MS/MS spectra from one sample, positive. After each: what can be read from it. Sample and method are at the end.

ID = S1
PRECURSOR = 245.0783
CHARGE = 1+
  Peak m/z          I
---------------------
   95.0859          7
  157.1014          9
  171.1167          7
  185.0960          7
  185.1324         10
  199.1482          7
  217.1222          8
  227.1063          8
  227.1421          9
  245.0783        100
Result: Best ion formula, uncertain: C12H14NaO4+. Eluted at 8.9 min.

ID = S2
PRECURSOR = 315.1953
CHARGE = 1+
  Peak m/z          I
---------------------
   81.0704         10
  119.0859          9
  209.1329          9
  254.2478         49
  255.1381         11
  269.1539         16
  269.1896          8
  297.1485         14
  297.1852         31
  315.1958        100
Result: The ion is C20H27O3+. Eluted at 9.4 min.
Peaks:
  81.0704: C6H9+
  119.0859: C9H11+
  209.1329: C16H17+
  255.1381: C17H19O2+ (C3H8O lost)
  269.1539: C18H21O2+ (C2H6O lost)
  297.1852: C20H25O2+ (H2O lost)
  315.1958: precursor

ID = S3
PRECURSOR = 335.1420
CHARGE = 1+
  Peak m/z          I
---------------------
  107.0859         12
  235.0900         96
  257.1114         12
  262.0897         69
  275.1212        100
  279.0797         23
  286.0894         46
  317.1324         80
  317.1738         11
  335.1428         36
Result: Mass differences fit H2O to 317.1324, C4H8 to 279.0797, C2H4O2 to 275.1212. Low-mass fragments fit 107.0859 C8H11+. Eluted at 9.2 min.

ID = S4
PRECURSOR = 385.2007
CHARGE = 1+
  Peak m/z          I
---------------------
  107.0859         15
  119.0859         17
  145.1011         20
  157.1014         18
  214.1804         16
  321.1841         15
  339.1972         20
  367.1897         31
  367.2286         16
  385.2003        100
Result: The ion is C23H29O5+. Eluted at 9.5 min.
Peaks:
  107.0859: C8H11+
  119.0859: C9H11+
  145.1011: C11H13+
  339.1972: C22H27O3+ (CH2O2 lost)
  385.2003: precursor

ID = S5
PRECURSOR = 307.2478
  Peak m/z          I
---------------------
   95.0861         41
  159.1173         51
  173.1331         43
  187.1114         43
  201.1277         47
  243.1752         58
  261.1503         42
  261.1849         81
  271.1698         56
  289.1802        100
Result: The ion is C16H35O5+. This scan alone may not settle the call. Eluted at 9.1 min.

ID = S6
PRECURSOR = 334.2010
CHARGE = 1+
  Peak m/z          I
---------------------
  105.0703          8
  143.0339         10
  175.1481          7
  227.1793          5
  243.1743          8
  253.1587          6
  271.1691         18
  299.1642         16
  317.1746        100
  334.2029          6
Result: Likely formula C19H24O4 ([M+NH4]+, ion C19H28NO4+). Eluted at 9.5 min.

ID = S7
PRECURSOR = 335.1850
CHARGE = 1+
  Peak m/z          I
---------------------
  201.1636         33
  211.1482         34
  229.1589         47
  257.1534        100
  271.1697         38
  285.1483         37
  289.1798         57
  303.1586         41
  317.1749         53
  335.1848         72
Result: The ion is C19H27O5+. Eluted at 8.8 min.
Peaks:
  201.1636: C15H21+
  211.1482: C16H19+
  229.1589: C16H21O+
  271.1697: C18H23O2+ (CH2O2 + H2O lost)
  289.1798: C18H25O3+ (CH2O2 lost)
  317.1749: C19H25O4+ (H2O lost)
  335.1848: precursor

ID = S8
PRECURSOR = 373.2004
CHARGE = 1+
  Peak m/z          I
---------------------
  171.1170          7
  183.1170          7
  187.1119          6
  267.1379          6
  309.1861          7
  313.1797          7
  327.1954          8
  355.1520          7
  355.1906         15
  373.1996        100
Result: Mass differences fit H2O to 355.1906, CH2O2 to 327.1954, C2H4O2 to 313.1797, CH2O2 + H2O to 309.1861. Low-mass fragments fit 171.1170 C13H15+. Eluted at 8.8 min.

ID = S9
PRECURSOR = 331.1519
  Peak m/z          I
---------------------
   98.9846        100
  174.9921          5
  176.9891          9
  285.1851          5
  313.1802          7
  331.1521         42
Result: Formula candidates: C12H28O8P+, score 0.43. Eluted at 9.3 min.

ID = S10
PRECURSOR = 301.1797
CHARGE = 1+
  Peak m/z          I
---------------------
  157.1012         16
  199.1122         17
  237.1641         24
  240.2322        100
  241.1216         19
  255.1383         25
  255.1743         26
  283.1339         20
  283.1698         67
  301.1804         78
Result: The ion is C19H25O3+. Eluted at 9.1 min.
Peaks:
  199.1122: C14H15O+
  237.1641: C18H21+ (CH2O2 + H2O lost)
  255.1383: C17H19O2+ (C2H6O lost)
  255.1743: C18H23O+ (CH2O2 lost)
  283.1698: C19H23O2+ (H2O lost)
  301.1804: precursor

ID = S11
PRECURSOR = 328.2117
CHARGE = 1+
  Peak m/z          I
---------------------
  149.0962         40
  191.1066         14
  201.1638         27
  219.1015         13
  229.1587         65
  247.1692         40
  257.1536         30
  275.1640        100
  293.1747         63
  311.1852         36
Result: Likely formula C17H26O5 ([M+NH4]+, ion C17H30NO5+). Eluted at 9.0 min.
Peaks:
  149.0962: C10H13O+
  201.1638: C15H21+
  229.1587: C16H21O+ (CH9NO4 lost)
  247.1692: C16H23O2+ (CH7NO3 lost)
  257.1536: C17H21O2+ (H9NO3 lost)

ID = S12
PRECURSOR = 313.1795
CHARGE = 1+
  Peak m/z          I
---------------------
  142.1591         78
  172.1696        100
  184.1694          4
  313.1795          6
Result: Best ion formula, uncertain: C20H25O3+. Some main peaks are unassigned, so the spectrum may be mixed. Eluted at 9.5 min.

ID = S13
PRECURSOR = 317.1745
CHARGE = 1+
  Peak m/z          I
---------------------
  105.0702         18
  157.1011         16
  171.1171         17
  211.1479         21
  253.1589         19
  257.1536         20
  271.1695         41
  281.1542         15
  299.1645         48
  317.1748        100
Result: Likely formula C19H24O4 ([M+H]+, ion C19H25O4+). Eluted at 8.9 min.
Peaks:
  105.0702: C8H9+
  171.1171: C13H15+
  211.1479: C16H19+
  253.1589: C18H21O+ (CH2O2 + H2O lost)
  257.1536: C17H21O2+ (C2H4O2 lost)
  271.1695: C18H23O2+ (CH2O2 lost)
  281.1542: C19H21O2+ (2 H2O lost)
  299.1645: C19H23O3+ (H2O lost)
  317.1748: precursor

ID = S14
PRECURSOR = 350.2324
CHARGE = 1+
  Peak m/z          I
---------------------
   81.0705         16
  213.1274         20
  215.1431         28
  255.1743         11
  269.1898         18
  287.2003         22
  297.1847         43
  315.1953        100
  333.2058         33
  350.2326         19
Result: Likely formula C20H28O4 ([M+NH4]+, ion C20H32NO4+). Eluted at 9.5 min.

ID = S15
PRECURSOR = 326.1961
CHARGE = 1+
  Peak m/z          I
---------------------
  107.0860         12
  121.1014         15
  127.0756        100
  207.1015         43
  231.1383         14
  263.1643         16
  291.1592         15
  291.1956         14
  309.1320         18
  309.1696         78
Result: Likely formula C17H24O5 ([M+NH4]+, ion C17H28NO5+). Eluted at 9.2 min.
Peaks:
  107.0860: C8H11+
  121.1014: C9H13+
  127.0756: C7H11O2+
  207.1015: C12H15O3+
  231.1383: C15H19O2+ (C2H9NO3 lost)
  263.1643: C16H23O3+ (CH5NO2 lost)
  291.1592: C17H23O4+ (H2O + NH3 lost)

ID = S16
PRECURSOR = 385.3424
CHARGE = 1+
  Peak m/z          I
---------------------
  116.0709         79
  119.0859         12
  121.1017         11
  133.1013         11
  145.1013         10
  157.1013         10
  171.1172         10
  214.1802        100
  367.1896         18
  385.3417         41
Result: Likely formula C22H44N2O3 ([M+H]+, ion C22H45N2O3+). This scan alone may not settle the call. Eluted at 9.5 min.
Peaks:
  116.0709: C5H10NO2+
  119.0859: C9H11+
  121.1017: C9H13+
  133.1013: C10H13+
  145.1013: C11H13+
  171.1172: C13H15+
  214.1802: C12H24NO2+
  385.3417: precursor

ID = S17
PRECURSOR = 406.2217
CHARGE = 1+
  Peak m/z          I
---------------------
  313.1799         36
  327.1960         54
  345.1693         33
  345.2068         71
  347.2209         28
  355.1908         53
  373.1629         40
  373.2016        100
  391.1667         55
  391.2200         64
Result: Best ion formula, uncertain: C22H32NO6+. Eluted at 8.7 min.
Peaks:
  313.1799: C20H25O3+ (C2H7NO3 lost)
  327.1960: C21H27O3+ (CH5NO3 lost)
  345.2068: C21H29O4+ (CH3NO2 lost)

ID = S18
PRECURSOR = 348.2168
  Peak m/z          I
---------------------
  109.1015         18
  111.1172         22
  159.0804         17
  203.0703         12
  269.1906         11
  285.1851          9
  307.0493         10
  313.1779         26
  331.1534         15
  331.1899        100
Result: Likely formula C20H26O4 ([M+NH4]+, ion C20H30NO4+). Eluted at 8.9 min.

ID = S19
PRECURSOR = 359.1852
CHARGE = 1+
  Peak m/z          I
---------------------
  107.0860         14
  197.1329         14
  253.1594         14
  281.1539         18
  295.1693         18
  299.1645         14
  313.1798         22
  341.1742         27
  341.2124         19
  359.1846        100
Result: The ion is C21H27O5+. Eluted at 9.5 min.
Peaks:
  107.0860: C8H11+
  197.1329: C15H17+
  253.1594: C18H21O+
  281.1539: C19H21O2+ (C2H6O3 lost)
  295.1693: C20H23O2+ (CH2O2 + H2O lost)
  299.1645: C19H23O3+ (C2H4O2 lost)
  313.1798: C20H25O3+ (CH2O2 lost)
  359.1846: precursor

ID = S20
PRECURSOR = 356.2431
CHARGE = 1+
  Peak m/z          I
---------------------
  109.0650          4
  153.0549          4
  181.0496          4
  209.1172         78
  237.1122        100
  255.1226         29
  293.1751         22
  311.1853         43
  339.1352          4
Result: Likely formula C19H30O5 ([M+NH4]+, ion C19H34NO5+). Eluted at 9.2 min.
Peaks:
  153.0549: C8H9O3+
  181.0496: C9H9O4+
  209.1172: C12H17O3+
  255.1226: C13H19O5+
  293.1751: C17H25O4+ (C2H9NO lost)
  311.1853: C17H27O5+ (C2H7N lost)

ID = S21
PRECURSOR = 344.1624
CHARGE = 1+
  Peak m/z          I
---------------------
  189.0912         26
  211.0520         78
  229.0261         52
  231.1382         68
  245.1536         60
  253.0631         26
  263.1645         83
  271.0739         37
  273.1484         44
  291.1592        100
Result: No confident match or formula. Eluted at 9.2 min.

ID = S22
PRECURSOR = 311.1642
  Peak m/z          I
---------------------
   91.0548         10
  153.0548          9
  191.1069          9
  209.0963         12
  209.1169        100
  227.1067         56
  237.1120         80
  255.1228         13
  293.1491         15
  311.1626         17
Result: Best ion formula, uncertain: C20H23O3+. This ion alone may not settle the call. Eluted at 9.3 min.
Peaks:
  91.0548: C7H7+
  153.0548: C8H9O3+
  191.1069: C12H15O2+
  209.0963: C15H13O+
  209.1169: C12H17O3+
  227.1067: C15H15O2+ (C5H8O lost)
  311.1626: precursor

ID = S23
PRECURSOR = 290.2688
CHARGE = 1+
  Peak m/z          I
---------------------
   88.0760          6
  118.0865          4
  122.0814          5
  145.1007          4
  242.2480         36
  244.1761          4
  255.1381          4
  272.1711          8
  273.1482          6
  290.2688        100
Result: Best ion formula, uncertain: C16H36NO3+. Eluted at 8.9 min.
Peaks:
  88.0760: C4H10NO+
  118.0865: C5H12NO2+
  122.0814: C4H12NO3+
  242.2480: C15H32NO+ (CH4O2 lost)
  290.2688: precursor
Possible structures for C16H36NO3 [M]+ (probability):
  dodecyl-hydroxy-bis(2-hydroxyethyl)azanium, CCCCCCCCCCCC[N+](O)(CCO)CCO (0.19)
  CCCCCCCCCCCC[N+](CO)(CO)CCO (in silico) (0.03)
  none of these (0.78)

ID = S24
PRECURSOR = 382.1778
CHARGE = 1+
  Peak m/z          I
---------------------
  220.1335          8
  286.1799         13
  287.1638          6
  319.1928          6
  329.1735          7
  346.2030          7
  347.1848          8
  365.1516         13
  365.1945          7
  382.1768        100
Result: Best ion formula, uncertain: C21H24N3O4+. Eluted at 9.5 min.
Peaks:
  220.1335: C13H18NO2+
  287.1638: C16H21N3O2+•
  329.1735: C18H23N3O3+•
  365.1516: C21H21N2O4+ (NH3 lost)
  382.1768: precursor

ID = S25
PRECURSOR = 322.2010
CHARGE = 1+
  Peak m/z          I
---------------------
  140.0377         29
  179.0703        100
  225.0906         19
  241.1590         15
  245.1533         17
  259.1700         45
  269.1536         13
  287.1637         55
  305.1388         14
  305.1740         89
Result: Likely formula C18H24O4 ([M+NH4]+, ion C18H28NO4+). Eluted at 9.0 min.

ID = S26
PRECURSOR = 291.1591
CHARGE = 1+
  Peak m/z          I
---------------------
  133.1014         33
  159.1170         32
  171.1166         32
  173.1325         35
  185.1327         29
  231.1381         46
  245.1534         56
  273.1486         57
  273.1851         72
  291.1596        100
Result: The ion is C17H23O4+. Eluted at 9.2 min.
Peaks:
  133.1014: C10H13+
  159.1170: C12H15+
  171.1166: C13H15+
  173.1325: C13H17+
  185.1327: C14H17+
  231.1381: C15H19O2+ (C2H4O2 lost)
  245.1534: C16H21O2+ (CH2O2 lost)
  273.1486: C17H21O3+ (H2O lost)
  291.1596: precursor

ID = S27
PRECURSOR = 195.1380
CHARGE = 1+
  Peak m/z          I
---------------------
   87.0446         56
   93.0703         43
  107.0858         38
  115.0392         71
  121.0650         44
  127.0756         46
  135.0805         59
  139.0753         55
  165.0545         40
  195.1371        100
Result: The ion is C12H19O2+. Eluted at 8.7 min.
Peaks:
  87.0446: C4H7O2+
  93.0703: C7H9+
  107.0858: C8H11+ (C4H8O2 lost)
  121.0650: C8H9O+ (C4H10O lost)
  127.0756: C7H11O2+ (C5H8 lost)
  135.0805: C9H11O+ (C3H8O lost)
  139.0753: C8H11O2+ (C4H8 lost)
  195.1371: precursor

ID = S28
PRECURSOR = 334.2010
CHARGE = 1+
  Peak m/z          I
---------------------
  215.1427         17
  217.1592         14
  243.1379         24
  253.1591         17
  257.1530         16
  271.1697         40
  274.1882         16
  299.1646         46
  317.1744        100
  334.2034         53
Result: Likely formula C19H24O4 ([M+NH4]+, ion C19H28NO4+). Eluted at 8.7 min.

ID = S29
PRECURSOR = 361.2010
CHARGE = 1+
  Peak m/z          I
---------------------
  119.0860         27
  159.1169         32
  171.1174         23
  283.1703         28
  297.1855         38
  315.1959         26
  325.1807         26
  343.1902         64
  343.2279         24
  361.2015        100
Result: The ion is C21H29O5+. Eluted at 9.4 min.
Peaks:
  119.0860: C9H11+
  159.1169: C12H15+
  171.1174: C13H15+
  283.1703: C19H23O2+ (C2H6O3 lost)
  297.1855: C20H25O2+ (CH2O2 + H2O lost)
  315.1959: C20H27O3+ (CH2O2 lost)
  325.1807: C21H25O3+ (2 H2O lost)
  361.2015: precursor

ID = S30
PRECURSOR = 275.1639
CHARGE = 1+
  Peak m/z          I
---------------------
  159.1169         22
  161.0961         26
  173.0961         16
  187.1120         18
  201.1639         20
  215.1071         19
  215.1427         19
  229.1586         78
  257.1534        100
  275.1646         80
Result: The ion is C17H23O3+. Eluted at 8.9 min.
Peaks:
  159.1169: C12H15+
  161.0961: C11H13O+
  187.1120: C13H15O+ (C4H8O2 lost)
  201.1639: C15H21+ (C2H2O3 lost)
  215.1071: C14H15O2+ (C3H8O lost)
  229.1586: C16H21O+ (CH2O2 lost)
  275.1646: precursor

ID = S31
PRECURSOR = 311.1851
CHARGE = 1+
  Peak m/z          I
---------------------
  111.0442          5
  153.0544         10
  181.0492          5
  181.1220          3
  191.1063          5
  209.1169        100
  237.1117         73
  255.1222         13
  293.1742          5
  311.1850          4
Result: Best ion formula, uncertain: C17H27O5+. Eluted at 9.2 min.
Peaks:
  111.0442: C6H7O2+
  153.0544: C8H9O3+
  181.0492: C9H9O4+
  191.1063: C12H15O2+
  209.1169: C12H17O3+
  311.1850: precursor

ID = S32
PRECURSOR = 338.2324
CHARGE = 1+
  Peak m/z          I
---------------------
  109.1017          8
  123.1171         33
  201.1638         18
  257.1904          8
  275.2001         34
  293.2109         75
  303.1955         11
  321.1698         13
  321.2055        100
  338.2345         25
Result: Likely formula C19H28O4 ([M+NH4]+, ion C19H32NO4+). Eluted at 9.3 min.

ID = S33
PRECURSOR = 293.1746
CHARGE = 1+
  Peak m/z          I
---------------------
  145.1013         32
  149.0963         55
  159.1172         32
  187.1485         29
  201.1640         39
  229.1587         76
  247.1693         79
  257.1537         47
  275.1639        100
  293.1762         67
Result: Likely formula C17H24O4 ([M+H]+, ion C17H25O4+). Eluted at 9.0 min.
Peaks:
  145.1013: C11H13+
  149.0963: C10H13O+
  159.1172: C12H15+
  187.1485: C14H19+
  201.1640: C15H21+ (C2H4O4 lost)
  229.1587: C16H21O+ (CH2O2 + H2O lost)
  247.1693: C16H23O2+ (CH2O2 lost)
  257.1537: C17H21O2+ (2 H2O lost)
  293.1762: precursor

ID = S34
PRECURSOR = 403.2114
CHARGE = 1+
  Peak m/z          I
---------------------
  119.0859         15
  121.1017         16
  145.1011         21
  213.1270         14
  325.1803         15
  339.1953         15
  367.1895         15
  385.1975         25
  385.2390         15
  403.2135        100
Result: The ion is C23H31O6+. Eluted at 9.4 min.
Peaks:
  119.0859: C9H11+
  121.1017: C9H13+
  145.1011: C11H13+
  325.1803: C21H25O3+ (C2H6O3 lost)
  403.2135: precursor

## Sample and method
Source given for the study: environmental samples
MS platform: Q Exactive
Preparation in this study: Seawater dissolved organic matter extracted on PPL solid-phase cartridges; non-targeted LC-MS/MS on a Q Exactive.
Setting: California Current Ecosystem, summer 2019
Extract: PPL solid-phase extraction
Material: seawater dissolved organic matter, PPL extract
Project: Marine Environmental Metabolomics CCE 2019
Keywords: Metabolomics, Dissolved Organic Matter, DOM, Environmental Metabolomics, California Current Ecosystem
